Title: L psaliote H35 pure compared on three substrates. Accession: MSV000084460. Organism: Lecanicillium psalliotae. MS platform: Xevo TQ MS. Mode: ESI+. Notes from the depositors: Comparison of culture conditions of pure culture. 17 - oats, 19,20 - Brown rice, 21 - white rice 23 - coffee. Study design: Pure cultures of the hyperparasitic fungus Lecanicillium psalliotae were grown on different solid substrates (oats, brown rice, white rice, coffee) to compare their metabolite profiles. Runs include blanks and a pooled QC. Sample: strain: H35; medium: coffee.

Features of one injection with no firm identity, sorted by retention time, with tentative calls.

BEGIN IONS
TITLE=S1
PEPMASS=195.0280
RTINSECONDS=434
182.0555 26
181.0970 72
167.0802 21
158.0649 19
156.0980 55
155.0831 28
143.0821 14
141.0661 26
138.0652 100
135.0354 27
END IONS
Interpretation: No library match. No formula scored well.

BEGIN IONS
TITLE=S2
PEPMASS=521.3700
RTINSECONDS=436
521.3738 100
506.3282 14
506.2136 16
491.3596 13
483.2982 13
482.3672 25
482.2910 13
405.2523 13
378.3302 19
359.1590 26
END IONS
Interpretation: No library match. No formula scored well. Mass differences fit CH2O to 491.3596.

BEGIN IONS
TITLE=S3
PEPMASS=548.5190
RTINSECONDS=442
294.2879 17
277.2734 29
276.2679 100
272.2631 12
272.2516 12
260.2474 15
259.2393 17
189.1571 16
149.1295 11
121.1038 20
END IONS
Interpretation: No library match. No formula scored well.

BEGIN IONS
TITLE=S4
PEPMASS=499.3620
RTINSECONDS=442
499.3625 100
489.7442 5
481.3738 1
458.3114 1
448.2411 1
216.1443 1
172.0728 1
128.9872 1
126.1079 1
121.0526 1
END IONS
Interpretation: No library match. No formula scored well.

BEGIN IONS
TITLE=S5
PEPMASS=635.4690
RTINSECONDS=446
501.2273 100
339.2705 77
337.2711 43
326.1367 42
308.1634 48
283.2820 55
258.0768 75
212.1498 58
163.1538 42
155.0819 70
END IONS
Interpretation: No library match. No formula scored well. By mass alone: 155.0819 C7H11N2O2+.

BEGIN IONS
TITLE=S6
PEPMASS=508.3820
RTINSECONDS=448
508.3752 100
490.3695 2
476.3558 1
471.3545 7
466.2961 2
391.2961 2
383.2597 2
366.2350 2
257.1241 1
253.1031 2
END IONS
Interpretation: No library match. No formula scored well. Mass differences fit CH4O to 476.3558.

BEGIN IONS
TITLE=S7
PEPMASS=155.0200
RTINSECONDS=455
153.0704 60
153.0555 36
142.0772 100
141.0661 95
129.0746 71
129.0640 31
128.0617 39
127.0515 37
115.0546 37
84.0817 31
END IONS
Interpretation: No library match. No formula scored well.

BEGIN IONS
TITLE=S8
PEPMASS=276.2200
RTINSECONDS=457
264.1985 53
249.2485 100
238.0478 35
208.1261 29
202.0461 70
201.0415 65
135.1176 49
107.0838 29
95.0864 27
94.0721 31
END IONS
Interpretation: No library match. No formula scored well.
